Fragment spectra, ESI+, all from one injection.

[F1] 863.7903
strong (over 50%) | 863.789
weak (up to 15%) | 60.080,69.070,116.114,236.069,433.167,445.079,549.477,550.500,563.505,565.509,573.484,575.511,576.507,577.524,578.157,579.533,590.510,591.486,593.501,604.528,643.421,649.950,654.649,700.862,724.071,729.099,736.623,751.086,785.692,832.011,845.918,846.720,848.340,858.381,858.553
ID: Small ions: 69.070 C5H9+, 60.080 C3H10N+. No formula scored well. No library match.

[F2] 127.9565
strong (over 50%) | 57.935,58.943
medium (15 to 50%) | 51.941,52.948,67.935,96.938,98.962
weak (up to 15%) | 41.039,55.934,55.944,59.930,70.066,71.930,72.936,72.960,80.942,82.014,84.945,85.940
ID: Likely inorganic or metal-containing ion.

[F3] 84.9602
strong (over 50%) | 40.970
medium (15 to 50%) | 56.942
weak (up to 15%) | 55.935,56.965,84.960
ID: Likely inorganic or metal-containing ion.

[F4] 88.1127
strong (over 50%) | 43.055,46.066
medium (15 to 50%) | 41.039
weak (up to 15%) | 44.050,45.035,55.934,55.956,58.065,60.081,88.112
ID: Ion C5H14N+, likely [M+H]+ of C5H13N; structure open. Likely class: Organonitrogen compounds.
Chance of each structure for C5H13N [M+H]+: N-ethylpropan-1-amine, CCCNCC (0.16) | N,N-dimethylpropan-1-amine, CCCN(C)C (0.08) | N-ethylpropan-2-amine, CCNC(C)C (0.04) | methanidyl-methyl-propan-2-ylazanium, [CH2-][NH+](C)C(C)C (0.03) | none of these (0.69)
Fragment ions: m/z 88.112 C5H14N+ precursor | m/z 60.081 C3H10N+ | m/z 58.065 C3H8N+ | m/z 46.066 C2H8N+ | m/z 44.050 C2H6N+ | m/z 43.055 C3H7+ | m/z 41.039 C3H5+

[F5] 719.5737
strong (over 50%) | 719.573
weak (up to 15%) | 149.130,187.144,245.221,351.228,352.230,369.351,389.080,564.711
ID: Likely the lipid CE 22:6 (C49H76O2, [M+Na]+).
Fragment ions: m/z 719.573 C49H76NaO2+ precursor | m/z 369.351 C27H45+ | m/z 351.228 C22H32NaO2+

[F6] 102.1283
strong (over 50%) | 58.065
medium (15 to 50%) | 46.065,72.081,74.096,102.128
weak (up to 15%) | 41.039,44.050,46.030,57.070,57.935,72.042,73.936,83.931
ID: [M+H]+ of C6H15N, probably Triethylamine, CCN(CC)CC. Likely class: Organonitrogen compounds.
Chance of each structure for C6H15N [M+H]+: Triethylamine, CCN(CC)CC (0.80) | none of these (0.20)
Fragment ions: m/z 102.128 C6H16N+ precursor | m/z 74.096 C4H12N+ | m/z 72.081 C4H10N+ | m/z 58.065 C3H8N+ | m/z 57.070 C4H9+ | m/z 46.065 C2H8N+ | m/z 44.050 C2H6N+ | m/z 41.039 C3H5+

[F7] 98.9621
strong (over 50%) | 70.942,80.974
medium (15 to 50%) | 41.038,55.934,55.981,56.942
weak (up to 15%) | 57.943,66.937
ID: Likely inorganic or metal-containing ion.

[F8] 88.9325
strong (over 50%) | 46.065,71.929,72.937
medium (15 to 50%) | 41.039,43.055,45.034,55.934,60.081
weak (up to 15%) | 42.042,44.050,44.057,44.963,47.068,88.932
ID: Likely iron adduct ion: FeHO2+.

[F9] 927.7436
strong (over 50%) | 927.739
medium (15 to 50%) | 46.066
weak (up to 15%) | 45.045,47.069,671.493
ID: Tentative composition C59H100NaO6+. This spectrum alone may not be enough to confirm it.

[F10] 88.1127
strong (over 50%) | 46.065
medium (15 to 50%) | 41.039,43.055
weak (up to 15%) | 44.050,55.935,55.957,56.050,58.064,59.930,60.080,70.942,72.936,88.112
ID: Ion C5H14N+, likely [M+H]+ of C5H13N; structure open. Likely class: Organonitrogen compounds.
Chance of each structure for C5H13N [M+H]+: N-ethylpropan-1-amine, CCCNCC (0.16) | N,N-dimethylpropan-1-amine, CCCN(C)C (0.08) | N-ethylpropan-2-amine, CCNC(C)C (0.04) | methanidyl-methyl-propan-2-ylazanium, [CH2-][NH+](C)C(C)C (0.03) | none of these (0.69)
Fragment ions: m/z 88.112 C5H14N+ precursor | m/z 60.080 C3H10N+ | m/z 58.064 C3H8N+ | m/z 46.065 C2H8N+ | m/z 44.050 C2H6N+ | m/z 43.055 C3H7+ | m/z 41.039 C3H5+

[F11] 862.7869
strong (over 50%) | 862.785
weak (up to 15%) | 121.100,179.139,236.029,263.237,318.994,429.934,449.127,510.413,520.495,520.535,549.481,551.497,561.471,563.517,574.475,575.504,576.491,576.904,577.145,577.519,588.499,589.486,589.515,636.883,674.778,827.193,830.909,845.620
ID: Tentative composition C54H104NO6+.

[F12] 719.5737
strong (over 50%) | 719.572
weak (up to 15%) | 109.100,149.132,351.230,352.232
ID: Likely the lipid CE 22:6 (C49H76O2, [M+Na]+).
Fragment ions: m/z 719.572 C49H76NaO2+ precursor | m/z 351.230 C22H32NaO2+ | m/z 149.132 C11H17+ | m/z 109.100 C8H13+

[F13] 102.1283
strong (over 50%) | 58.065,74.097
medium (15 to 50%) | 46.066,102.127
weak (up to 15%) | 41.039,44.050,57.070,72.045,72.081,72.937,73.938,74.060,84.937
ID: [M+H]+ of C6H15N, probably Triethylamine, CCN(CC)CC. Likely class: Organonitrogen compounds.
Chance of each structure for C6H15N [M+H]+: Triethylamine, CCN(CC)CC (0.80) | none of these (0.20)
Fragment ions: m/z 102.127 C6H16N+ precursor | m/z 74.097 C4H12N+ | m/z 72.081 C4H10N+ | m/z 58.065 C3H8N+ | m/z 57.070 C4H9+ | m/z 46.066 C2H8N+ | m/z 44.050 C2H6N+ | m/z 41.039 C3H5+

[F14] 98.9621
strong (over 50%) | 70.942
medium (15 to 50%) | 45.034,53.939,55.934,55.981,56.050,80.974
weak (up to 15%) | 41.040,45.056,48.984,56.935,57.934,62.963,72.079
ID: Likely inorganic or metal-containing ion.

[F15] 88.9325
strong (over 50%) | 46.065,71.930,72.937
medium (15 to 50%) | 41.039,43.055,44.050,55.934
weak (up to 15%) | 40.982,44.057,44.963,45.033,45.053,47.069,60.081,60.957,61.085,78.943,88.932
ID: Likely iron adduct ion: FeHO2+.

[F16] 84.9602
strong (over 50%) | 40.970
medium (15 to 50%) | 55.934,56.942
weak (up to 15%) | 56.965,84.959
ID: Likely inorganic or metal-containing ion.

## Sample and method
Organism: Homo sapiens
Instrument: 6545 Q-TOF LC/MS
This injection: dose: 30 uL injection
Project: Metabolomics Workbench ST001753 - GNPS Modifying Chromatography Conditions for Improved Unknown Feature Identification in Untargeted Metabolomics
Keywords: GNPS
